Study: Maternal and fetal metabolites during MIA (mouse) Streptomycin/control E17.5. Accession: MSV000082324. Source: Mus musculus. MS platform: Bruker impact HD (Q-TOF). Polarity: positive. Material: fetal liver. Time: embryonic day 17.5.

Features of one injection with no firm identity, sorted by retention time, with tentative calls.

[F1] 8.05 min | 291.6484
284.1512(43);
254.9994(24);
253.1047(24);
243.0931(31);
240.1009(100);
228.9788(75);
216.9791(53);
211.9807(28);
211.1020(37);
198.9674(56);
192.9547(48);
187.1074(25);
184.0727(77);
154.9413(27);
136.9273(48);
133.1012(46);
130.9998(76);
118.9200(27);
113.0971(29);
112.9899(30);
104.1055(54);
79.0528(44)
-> No annotation.

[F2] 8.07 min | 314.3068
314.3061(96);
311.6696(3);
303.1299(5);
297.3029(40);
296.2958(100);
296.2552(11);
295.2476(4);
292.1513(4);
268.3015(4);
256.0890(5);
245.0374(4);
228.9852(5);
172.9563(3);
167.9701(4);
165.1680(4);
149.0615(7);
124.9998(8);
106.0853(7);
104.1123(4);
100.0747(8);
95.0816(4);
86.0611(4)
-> Ion C19H40NO2+, likely [M+H]+ of C19H39NO2; structure open. This scan alone may not settle the call.
Peak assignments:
314.3061 precursor
296.2958 C19H38NO+ (H2O lost)
268.3015 C18H38N+ (CH2O2 lost)
106.0853 C4H12NO2+
100.0747 C5H10NO+

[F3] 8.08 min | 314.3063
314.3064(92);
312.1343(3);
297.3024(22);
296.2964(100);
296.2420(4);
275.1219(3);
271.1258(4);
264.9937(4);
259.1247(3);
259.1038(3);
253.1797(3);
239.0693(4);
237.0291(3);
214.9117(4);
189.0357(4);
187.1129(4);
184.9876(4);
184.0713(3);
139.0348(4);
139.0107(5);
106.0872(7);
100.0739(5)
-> Ion C19H40NO2+, likely [M+H]+ of C19H39NO2; structure open.
Peak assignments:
314.3064 precursor
296.2964 C19H38NO+ (H2O lost)
106.0872 C4H12NO2+

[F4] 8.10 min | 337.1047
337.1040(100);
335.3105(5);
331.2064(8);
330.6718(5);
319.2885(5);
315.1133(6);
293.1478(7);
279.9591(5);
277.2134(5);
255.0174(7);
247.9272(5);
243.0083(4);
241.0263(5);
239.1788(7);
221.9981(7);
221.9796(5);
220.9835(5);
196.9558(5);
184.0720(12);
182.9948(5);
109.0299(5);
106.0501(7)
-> Low-mass fragments fit 109.0299 C6H5O2+, 106.0501 C3H8NO3+.

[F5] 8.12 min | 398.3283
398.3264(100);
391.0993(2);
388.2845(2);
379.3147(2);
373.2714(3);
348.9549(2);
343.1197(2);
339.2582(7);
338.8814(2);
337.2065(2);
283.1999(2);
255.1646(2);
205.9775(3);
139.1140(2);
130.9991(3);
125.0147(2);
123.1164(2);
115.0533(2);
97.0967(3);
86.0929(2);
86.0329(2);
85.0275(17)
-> The ion is C23H44NO4+. This scan alone may not settle the call.

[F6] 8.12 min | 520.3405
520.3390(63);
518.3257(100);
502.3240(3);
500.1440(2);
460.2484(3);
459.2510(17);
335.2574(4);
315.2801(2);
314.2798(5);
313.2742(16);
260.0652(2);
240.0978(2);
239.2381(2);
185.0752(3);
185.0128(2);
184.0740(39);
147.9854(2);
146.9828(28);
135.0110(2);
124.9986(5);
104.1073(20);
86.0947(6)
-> The ion is C26H51NO7P+.

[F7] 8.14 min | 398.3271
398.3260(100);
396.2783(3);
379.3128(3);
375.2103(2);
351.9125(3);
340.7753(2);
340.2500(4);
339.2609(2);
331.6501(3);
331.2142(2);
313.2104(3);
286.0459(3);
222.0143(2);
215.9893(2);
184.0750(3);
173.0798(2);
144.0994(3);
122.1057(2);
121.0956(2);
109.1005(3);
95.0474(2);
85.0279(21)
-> Best ion formula, uncertain: C23H44NO4+.

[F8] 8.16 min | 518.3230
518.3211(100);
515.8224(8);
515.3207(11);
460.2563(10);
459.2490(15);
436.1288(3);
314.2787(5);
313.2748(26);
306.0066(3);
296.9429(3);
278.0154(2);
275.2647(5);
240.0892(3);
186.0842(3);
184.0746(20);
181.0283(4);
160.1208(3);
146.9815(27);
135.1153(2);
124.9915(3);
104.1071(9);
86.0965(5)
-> Likely the lipid LPC 16:0 (C24H50NO7P, [M+Na]+).
Peak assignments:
518.3211 precursor
459.2490 C21H41NaO7P+ (C3H9N lost)
313.2748 C19H37O3+
146.9815 C2H5NaO4P+
104.1071 C5H14NO+
86.0965 C5H12N+
